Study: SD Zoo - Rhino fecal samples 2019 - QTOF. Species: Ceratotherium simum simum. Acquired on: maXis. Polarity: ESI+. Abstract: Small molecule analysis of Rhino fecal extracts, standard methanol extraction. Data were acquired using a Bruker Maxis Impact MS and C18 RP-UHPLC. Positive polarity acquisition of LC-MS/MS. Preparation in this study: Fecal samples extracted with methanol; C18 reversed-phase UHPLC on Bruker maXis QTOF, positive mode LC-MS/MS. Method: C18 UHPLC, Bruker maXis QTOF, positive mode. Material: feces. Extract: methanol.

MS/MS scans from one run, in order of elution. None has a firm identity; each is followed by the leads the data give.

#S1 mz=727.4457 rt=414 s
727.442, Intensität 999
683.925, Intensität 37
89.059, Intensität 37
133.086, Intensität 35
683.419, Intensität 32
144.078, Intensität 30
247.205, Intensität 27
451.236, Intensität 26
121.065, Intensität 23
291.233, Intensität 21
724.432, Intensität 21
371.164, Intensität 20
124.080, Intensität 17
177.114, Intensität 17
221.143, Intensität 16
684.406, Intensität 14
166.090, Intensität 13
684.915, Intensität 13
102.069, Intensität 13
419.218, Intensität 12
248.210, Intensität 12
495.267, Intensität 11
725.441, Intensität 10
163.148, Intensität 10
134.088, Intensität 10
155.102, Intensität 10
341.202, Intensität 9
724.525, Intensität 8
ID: Small ions: 163.148 C12H19+, 121.065 C8H9O+, 89.059 C4H9O2+. Commonly read as 89.059 (polyethylene glycol unit), though other structures fit.

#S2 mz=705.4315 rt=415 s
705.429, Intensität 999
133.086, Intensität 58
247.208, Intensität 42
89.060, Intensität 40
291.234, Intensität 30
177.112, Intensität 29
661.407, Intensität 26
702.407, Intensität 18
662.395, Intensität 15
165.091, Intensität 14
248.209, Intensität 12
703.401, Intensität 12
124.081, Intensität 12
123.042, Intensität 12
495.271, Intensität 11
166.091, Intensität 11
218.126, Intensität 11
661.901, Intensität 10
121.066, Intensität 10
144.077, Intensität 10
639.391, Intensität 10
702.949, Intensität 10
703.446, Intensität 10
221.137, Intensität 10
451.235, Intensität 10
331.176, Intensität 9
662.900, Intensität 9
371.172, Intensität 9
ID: Best ion formula, uncertain: C32H65O16+. This scan alone may not settle the call.

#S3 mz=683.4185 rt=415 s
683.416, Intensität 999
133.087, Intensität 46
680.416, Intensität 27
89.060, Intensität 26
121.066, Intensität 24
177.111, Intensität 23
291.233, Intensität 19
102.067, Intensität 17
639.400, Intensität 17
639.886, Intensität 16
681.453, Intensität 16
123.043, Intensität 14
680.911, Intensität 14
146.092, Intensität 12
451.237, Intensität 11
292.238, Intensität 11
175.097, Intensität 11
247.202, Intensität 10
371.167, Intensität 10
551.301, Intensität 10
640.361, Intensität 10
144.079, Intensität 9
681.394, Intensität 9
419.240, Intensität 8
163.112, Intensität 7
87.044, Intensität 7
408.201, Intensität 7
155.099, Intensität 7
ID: Small ions: 163.112 C11H15O+, 121.066 C8H9O+, 89.060 C4H9O2+, 87.044 C4H7O2+. Commonly read as 89.060 (polyethylene glycol unit), though other structures fit.

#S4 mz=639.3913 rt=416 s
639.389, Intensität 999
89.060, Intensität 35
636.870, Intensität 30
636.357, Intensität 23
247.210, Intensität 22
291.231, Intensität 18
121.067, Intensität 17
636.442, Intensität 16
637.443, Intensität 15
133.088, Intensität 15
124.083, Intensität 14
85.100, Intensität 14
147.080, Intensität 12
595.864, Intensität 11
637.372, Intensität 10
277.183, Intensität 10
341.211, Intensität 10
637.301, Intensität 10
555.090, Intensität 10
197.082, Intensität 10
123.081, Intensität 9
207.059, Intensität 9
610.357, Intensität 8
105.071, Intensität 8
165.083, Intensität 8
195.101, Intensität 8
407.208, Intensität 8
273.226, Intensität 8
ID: Small ions: 123.081 C8H11O+, 89.060 C4H9O2+, 85.100 C6H13+. Commonly read as 89.060 (polyethylene glycol unit), though other structures fit.

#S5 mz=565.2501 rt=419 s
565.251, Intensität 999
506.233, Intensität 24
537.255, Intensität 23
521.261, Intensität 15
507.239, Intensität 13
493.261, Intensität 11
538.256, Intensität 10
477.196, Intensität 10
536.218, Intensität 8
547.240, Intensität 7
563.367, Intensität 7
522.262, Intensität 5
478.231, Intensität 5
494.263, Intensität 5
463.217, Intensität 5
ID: Precursor loses H2O to 547.240, CO to 537.255, CO2 to 521.261. Ranked ion formulas (unconfirmed): C26H37N4O10+ (76% of fragment height).

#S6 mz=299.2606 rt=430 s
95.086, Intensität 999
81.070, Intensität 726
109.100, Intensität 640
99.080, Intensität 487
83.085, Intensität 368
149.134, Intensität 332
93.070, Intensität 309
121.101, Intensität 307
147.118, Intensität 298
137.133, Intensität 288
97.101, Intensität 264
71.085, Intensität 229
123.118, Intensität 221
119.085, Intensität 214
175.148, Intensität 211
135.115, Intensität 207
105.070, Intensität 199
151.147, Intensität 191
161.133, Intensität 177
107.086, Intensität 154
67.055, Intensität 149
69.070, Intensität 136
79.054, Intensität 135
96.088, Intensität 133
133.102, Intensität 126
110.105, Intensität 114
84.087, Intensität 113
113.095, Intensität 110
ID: Ion C18H35O3+, likely [M+H]+ of C18H34O3; structure open. Estimated probability 0.82.
Assigned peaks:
69.070: C5H9+
71.085: C5H11+
79.054: C6H7+
81.070: C6H9+
83.085: C6H11+
93.070: C7H9+
95.086: C7H11+
97.101: C7H13+
99.080: C6H11O+
105.070: C8H9+ (C10H26O3 lost)
107.086: C8H11+ (C10H24O3 lost)
109.100: C8H13+ (C10H22O3 lost)
113.095: C7H13O+ (C11H22O2 lost)
119.085: C9H11+ (C9H24O3 lost)
121.101: C9H13+ (C9H22O3 lost)
133.102: C10H13+ (C8H22O3 lost)
135.115: C10H15+ (C8H20O3 lost)
137.133: C10H17+ (C8H18O3 lost)
151.147: C11H19+ (C7H16O3 lost)
161.133: C12H17+ (C6H18O3 lost)

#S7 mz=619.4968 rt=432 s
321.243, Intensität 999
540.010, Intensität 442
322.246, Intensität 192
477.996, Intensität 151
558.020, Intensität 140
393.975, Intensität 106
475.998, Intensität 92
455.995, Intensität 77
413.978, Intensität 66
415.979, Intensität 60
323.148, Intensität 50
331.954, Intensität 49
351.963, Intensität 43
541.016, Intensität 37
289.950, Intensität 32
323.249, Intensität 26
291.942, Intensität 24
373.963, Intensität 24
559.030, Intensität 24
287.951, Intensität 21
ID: The ion is C36H68NaO6+. This scan alone may not settle the call.

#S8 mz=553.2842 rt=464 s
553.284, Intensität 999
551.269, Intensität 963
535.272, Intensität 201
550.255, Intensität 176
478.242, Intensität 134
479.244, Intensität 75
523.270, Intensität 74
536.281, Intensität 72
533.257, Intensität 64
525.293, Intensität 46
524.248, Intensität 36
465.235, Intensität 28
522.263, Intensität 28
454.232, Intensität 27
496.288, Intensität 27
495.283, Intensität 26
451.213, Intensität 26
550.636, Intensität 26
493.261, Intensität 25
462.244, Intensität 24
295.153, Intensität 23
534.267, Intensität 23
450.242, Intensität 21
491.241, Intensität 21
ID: Precursor loses H2O to 535.272. Ranked ion formulas (unconfirmed): C29H47O6P2+ (89% of fragment height).

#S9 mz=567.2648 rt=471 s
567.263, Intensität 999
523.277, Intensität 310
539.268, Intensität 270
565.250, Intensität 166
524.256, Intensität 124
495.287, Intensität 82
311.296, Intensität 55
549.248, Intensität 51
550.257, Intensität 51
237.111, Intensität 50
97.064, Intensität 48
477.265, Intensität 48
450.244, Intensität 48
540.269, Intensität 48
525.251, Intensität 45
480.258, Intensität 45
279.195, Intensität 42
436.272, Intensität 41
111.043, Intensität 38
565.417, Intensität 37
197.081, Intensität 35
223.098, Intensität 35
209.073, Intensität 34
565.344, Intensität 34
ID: Precursor loses CO to 539.268, C2H2O to 525.251, HNCO to 524.256.

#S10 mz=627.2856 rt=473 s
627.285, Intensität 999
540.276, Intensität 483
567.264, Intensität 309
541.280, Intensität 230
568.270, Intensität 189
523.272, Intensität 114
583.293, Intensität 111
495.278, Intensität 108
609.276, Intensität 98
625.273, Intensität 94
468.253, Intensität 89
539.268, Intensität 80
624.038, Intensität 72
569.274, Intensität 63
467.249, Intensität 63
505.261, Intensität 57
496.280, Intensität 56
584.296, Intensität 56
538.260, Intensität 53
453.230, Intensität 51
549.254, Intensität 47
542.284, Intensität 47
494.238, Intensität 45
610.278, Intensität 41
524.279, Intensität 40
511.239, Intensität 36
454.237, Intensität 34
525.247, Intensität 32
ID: Precursor loses H2O to 609.276, CO2 to 583.293, C2H4O2 to 567.264. Ranked ion formulas (unconfirmed): C27H47O16+ (89% of fragment height); C40H39N2O5+ (89% of fragment height). If right, neutral C27H46O16, [M+H]+. Under C27H47O16+: assigned ions: 609.276 C27H45O15+, 583.293 C26H47O14+, 567.264 C25H43O14+, 549.254 C25H41O13+, 539.268 C24H43O13+, 523.272 C24H43O12+, 511.239 C22H39O13+, 505.261 C24H41O11+, 495.278 C23H43O11+, 467.249 C21H39O11+, 453.230 C20H37O11+.

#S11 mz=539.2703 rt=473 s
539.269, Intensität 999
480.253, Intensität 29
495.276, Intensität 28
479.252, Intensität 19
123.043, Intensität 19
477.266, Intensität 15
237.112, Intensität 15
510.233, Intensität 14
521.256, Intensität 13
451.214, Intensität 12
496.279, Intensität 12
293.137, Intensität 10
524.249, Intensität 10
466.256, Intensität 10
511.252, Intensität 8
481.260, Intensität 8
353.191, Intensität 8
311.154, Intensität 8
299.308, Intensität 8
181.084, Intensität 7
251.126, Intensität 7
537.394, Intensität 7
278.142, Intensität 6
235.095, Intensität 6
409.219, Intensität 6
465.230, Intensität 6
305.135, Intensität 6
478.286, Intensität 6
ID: Best ion formula, uncertain: C31H37F2N2O4+. Estimated probability 0.58.
Assigned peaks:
235.095: C13H15O4+
237.112: C13H17O4+
251.126: C14H19O4+
305.135: C18H19F2O2+
466.256: C29H34F2NO2+ (C2H3NO2 lost)
479.252: C29H33F2N2O2+ (C2H4O2 lost)
480.253: C29H35FNO4+ (C2H2FN lost)
521.256: C31H35F2N2O3+ (H2O lost)
539.269: precursor
Possible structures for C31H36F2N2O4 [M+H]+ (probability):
CCCCCCCCCCc1c2c(nc3cc(F)cc(F)c13)-c1cc3c(c(=O)n1C2)COC(=O)CC3(O)CC: 0.21
CCCCCCCCCCc1c2c(nc3cc(F)c(F)cc13)-c1cc3c(c(=O)n1C2)COC(=O)CC3(O)CC: 0.17
not listed: 0.62

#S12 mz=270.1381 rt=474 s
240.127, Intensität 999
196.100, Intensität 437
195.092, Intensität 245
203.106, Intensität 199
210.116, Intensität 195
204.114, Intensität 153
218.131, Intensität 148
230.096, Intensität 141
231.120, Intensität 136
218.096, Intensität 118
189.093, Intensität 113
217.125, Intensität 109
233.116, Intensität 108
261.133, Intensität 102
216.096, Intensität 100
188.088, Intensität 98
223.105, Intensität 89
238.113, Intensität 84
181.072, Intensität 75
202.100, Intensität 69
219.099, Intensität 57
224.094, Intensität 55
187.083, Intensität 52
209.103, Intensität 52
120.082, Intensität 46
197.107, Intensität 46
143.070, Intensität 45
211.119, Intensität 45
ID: Precursor loses CH2O to 240.127, C2H4O2 to 210.116.

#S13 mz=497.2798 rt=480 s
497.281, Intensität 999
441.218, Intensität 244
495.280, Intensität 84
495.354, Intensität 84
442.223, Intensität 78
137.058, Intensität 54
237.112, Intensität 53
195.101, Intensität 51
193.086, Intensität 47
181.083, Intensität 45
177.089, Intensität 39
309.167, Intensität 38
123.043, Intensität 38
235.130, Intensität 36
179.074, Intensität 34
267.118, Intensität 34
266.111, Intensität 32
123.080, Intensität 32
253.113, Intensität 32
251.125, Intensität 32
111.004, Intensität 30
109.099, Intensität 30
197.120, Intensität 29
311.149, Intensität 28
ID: [M+H]+ of C24H40N4O5S; best candidate, uncertain: Cc1c(C)c(S(=O)(=O)NC(N)=NCCCC(N)C(=O)OC(C)(C)C)c(C)c2c1OC(C)(C)CC2. This scan alone may not settle the call. Estimated probability 0.52.
Assigned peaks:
123.080: C8H11O+
179.074: C7H15O3S+
181.083: C5H13N2O5+
193.086: C11H13O3+
195.101: C11H15O3+
235.130: C9H19N2O5+
441.218: C20H33N4O5S+ (C4H8 lost)
497.281: precursor
Possible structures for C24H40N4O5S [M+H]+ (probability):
Cc1c(C)c(S(=O)(=O)NC(N)=NCCCC(N)C(=O)OC(C)(C)C)c(C)c2c1OC(C)(C)CC2: 0.52
not listed: 0.48

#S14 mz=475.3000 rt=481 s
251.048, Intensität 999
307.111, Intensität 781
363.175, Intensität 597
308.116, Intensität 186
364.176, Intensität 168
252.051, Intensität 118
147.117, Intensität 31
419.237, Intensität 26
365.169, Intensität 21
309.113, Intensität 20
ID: Ion C28H44O4P+, likely [M+H]+ of C28H43O4P; structure open.

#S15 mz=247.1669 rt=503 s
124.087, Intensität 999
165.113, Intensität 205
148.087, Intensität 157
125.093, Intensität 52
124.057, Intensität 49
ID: Best ion formula, uncertain: C12H19N6+. Estimated probability 0.74.
Assigned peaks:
124.087: C6H10N3+ (C6H9N3 lost)
148.087: C8H10N3+ (C4H9N3 lost)
165.113: C8H13N4+ (C4H6N2 lost)

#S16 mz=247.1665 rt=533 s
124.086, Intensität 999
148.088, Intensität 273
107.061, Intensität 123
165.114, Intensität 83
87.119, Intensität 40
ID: Best ion formula, uncertain: C12H19N6+. Estimated probability 0.74.
Assigned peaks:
124.086: C6H10N3+ (C6H9N3 lost)
165.114: C8H13N4+ (C4H6N2 lost)

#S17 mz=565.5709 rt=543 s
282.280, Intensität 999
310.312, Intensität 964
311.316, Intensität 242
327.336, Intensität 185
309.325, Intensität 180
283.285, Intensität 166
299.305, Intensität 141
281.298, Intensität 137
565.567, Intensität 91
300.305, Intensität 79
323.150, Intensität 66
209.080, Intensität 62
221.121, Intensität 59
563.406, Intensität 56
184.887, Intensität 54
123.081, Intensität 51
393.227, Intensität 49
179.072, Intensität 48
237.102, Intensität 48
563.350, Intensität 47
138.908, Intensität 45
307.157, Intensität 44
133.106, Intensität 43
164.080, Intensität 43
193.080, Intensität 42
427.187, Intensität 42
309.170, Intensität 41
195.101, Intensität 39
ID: [M+H]+ of C36H72N2O2; probably N-[2-(hexadecanoylamino)ethyl]octadecanamide, CCCCCCCCCCCCCCCCCC(=O)NCCNC(=O)CCCCCCCCCCCCCCC or a near isomer.

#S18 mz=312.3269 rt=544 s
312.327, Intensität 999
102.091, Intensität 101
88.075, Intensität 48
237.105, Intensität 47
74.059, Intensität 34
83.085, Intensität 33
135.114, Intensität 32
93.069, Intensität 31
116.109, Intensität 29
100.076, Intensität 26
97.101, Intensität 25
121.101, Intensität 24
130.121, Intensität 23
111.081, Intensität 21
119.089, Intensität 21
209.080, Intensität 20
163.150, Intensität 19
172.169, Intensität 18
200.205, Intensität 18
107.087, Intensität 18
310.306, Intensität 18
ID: Ion C20H42NO+, likely [M+H]+ of C20H41NO; structure open. Class: Fatty Acyls. Estimated probability 0.90.
Assigned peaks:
74.059: C3H8NO+
83.085: C6H11+
88.075: C4H10NO+
93.069: C7H9+
97.101: C7H13+
100.076: C5H10NO+
102.091: C5H12NO+
111.081: C7H11O+
121.101: C9H13+ (C11H29NO lost)
130.121: C7H16NO+ (C13H26 lost)
172.169: C10H22NO+ (C10H20 lost)
312.327: precursor
Possible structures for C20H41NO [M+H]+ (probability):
Icosanamide, CCCCCCCCCCCCCCCCCCCC(N)=O: 0.13
not listed: 0.87

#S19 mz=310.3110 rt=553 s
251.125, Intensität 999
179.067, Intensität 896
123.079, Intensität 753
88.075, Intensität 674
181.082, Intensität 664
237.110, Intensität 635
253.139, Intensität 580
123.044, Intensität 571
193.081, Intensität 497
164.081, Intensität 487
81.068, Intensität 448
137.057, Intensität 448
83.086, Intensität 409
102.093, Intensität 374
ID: Best ion formula, uncertain: C20H40NO+. This scan alone may not settle the call. Some main peaks are unassigned, so the spectrum may be mixed.
